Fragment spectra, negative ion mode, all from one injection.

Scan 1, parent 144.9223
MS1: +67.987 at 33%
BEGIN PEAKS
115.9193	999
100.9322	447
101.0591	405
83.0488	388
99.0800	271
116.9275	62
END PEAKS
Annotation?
Reads as inorganic or metal-containing ion. (p = 0.80). RT 2284 s. Collision energy 21.5.

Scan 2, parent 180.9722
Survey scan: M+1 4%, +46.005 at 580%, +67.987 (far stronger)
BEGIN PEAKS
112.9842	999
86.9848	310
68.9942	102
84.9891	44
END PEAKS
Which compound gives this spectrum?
Reads as inorganic or metal-containing ion. (p = 0.80). RT 2284 s. Collision energy 21.5.

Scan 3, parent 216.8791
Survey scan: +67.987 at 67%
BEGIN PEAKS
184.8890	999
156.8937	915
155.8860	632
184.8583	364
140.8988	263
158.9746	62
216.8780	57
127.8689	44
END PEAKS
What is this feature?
Reads as inorganic or metal-containing ion. (p = 0.80). RT 2284 s. Collision energy 21.5.

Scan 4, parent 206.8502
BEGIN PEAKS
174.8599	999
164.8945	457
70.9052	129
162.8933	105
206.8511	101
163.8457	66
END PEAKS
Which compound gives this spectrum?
Reads as inorganic or metal-containing ion. (p = 0.80) The spectrum may be mixed. RT 2284 s. Collision energy 21.5.

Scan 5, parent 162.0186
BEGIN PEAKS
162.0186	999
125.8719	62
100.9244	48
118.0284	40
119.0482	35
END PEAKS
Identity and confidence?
Reads as inorganic or metal-containing ion. A better scan would help confirm this. (p = 0.78). RT 2285 s. Collision energy 21.5.

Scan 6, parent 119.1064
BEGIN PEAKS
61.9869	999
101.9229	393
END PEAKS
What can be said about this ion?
Reads as inorganic or metal-containing ion. A better scan would help confirm this. (p = 0.78) The spectrum may be mixed. RT 2285 s. Collision energy 21.5.

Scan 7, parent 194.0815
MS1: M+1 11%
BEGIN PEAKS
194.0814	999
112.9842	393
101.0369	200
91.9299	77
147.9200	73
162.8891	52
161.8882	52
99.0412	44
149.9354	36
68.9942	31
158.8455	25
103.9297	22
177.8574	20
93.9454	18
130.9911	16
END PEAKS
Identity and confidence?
Reads as inorganic or metal-containing ion. A better scan would help confirm this. (p = 0.78). RT 2285 s. Collision energy 21.5.

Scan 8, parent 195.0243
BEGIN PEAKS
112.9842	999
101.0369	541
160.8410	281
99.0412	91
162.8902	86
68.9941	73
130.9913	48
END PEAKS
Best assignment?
Reads as inorganic or metal-containing ion. (p = 0.80). RT 2286 s. Collision energy 21.5.

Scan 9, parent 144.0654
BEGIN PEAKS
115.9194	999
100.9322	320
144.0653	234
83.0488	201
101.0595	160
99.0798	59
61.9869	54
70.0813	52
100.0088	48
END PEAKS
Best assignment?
Reads as inorganic or metal-containing ion. (p = 0.80). RT 2286 s. Collision energy 21.5.

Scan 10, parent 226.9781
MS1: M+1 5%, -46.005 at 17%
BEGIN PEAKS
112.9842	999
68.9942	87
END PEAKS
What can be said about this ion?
Reads as inorganic or metal-containing ion. (p = 0.65). RT 2287 s. Collision energy 21.5.

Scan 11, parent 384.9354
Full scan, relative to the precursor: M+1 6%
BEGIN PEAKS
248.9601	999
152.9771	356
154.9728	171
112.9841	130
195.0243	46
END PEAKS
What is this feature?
Reads as inorganic or metal-containing ion. (p = 0.80). RT 2287 s. Collision energy 21.5.

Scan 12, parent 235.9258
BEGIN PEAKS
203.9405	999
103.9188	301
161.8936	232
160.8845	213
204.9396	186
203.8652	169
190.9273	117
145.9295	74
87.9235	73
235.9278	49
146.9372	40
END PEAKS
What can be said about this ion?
Reads as inorganic or metal-containing ion. (p = 0.80). RT 2287 s. Collision energy 21.5.

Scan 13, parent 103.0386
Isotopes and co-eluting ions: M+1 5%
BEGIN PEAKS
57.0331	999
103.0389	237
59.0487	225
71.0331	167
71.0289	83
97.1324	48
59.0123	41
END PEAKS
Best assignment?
Losses from the precursor: CO2 to 59.0487, CH2O2 to 57.0331. No confident formula. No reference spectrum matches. RT 2288 s. Collision energy 21.5.

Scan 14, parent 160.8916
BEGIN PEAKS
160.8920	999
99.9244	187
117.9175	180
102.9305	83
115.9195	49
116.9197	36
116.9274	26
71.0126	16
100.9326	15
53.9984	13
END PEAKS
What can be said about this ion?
Reads as inorganic or metal-containing ion. (p = 0.80) The spectrum may be mixed. RT 2288 s. Collision energy 21.5.

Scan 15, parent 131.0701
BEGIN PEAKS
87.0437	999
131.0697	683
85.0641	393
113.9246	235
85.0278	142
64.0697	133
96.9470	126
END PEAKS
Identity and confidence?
Losses from the precursor: CH2O2 to 85.0641. No confident formula. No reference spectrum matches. The spectrum may be mixed. RT 2288 s. Collision energy 21.5.

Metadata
Sample origin: Solanum lycopersicum
Acquired on: Thermo Q Exactive Plus Orbitrap
Study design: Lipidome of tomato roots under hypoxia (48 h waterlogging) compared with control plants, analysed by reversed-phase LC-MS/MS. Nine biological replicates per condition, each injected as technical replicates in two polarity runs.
Method: C30 reversed phase, negative mode
Strain: Moneymaker
Extract: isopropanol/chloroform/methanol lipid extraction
Treatment: hypoxia (48 h waterlogging)
Material: roots
Project: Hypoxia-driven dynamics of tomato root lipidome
